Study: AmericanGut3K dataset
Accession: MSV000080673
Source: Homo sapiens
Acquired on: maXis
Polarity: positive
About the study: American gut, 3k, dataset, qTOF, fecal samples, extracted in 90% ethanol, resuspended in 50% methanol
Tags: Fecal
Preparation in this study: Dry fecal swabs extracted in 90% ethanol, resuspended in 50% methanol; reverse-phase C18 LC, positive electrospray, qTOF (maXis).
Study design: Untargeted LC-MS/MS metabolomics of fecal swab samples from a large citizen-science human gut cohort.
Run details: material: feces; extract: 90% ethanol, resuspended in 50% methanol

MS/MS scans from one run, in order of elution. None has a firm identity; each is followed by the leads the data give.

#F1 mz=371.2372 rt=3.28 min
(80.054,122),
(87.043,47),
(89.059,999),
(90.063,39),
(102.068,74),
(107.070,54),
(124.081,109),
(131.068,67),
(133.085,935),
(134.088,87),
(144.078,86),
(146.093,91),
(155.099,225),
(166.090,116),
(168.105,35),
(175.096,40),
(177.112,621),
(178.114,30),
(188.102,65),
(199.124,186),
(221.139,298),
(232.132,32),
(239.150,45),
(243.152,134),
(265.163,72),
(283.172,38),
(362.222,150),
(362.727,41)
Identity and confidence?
By mass alone: 107.070 C4H11O3+, 89.059 C4H9O2+. Formula: undetermined. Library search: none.

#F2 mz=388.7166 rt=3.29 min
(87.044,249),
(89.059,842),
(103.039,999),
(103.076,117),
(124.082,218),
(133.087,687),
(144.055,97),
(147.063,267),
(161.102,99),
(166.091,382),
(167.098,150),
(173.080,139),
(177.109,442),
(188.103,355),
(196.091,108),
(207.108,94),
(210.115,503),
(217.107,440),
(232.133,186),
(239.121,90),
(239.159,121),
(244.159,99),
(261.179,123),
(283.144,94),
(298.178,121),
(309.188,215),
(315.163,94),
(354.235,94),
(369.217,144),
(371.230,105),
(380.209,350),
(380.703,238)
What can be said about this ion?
By mass alone: 144.055 C8H6N3+, 133.087 C6H13O3+, 103.076 C5H11O2+, 103.039 C4H7O3+, 89.059 C4H9O2+, 87.044 C4H7O2+. Formula: undetermined. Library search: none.

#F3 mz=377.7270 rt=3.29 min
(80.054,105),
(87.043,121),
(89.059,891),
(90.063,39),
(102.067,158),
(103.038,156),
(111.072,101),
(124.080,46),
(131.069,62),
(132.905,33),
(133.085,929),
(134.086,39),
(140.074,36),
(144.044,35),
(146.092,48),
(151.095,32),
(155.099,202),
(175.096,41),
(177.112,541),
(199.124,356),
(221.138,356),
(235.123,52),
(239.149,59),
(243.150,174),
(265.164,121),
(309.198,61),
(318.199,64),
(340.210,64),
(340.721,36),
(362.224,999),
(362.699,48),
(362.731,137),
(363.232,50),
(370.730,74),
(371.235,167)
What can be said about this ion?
By mass alone: 103.038 C4H7O3+, 89.059 C4H9O2+, 87.043 C4H7O2+. Formula: undetermined. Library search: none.

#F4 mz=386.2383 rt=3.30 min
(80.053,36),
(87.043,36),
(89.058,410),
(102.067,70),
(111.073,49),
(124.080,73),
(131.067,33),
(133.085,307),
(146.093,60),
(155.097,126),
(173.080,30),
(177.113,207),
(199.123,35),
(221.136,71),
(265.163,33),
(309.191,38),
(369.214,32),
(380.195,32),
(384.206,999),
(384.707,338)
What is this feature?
Ion formula probably C16H36NO9+. This spectrum alone may not be enough to confirm it. Some main peaks are unassigned, so the spectrum may be mixed.

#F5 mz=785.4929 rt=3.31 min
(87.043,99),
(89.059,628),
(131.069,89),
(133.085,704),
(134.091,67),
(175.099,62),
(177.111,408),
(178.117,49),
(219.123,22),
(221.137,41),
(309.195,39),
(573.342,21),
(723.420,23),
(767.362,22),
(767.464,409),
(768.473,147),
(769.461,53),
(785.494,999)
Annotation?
Likely HO-PEG17-OH, OCCOCCOCCOCCOCCOCCOCCOCCOCCOCCOCCOCCOCCOCCOCCOCCOCCO (C34H70O18, [M+NH4]+). The selected precursor is its M+1 isotope peak. Estimated probability 0.86.

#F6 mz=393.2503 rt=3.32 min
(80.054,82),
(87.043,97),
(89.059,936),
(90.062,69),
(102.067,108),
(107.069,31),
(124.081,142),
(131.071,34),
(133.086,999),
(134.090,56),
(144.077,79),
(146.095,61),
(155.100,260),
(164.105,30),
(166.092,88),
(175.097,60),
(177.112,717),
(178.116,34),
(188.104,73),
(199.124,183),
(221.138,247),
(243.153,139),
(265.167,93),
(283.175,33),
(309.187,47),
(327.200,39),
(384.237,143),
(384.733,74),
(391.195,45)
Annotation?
By mass alone: 89.059 C4H9O2+, 87.043 C4H7O2+. Formula: undetermined. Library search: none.

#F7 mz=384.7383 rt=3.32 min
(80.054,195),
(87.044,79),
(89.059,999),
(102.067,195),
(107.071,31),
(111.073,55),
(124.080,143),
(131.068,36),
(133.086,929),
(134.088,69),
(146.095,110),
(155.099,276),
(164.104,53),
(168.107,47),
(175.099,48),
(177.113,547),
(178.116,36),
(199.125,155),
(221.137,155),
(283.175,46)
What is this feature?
By mass alone: 89.059 C4H9O2+, 87.044 C4H7O2+. Formula: undetermined. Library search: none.

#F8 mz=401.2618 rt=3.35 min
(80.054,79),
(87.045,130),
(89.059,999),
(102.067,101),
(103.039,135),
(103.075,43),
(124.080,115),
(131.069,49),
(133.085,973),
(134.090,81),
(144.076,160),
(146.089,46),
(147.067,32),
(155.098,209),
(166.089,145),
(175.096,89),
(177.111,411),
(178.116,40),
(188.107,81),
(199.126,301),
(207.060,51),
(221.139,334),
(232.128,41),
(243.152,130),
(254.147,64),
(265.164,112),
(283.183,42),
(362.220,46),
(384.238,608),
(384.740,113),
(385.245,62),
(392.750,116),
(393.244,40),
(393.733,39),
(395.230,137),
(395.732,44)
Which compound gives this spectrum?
By mass alone: 103.039 C4H7O3+, 89.059 C4H9O2+, 87.045 C4H7O2+. Formula: undetermined. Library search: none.
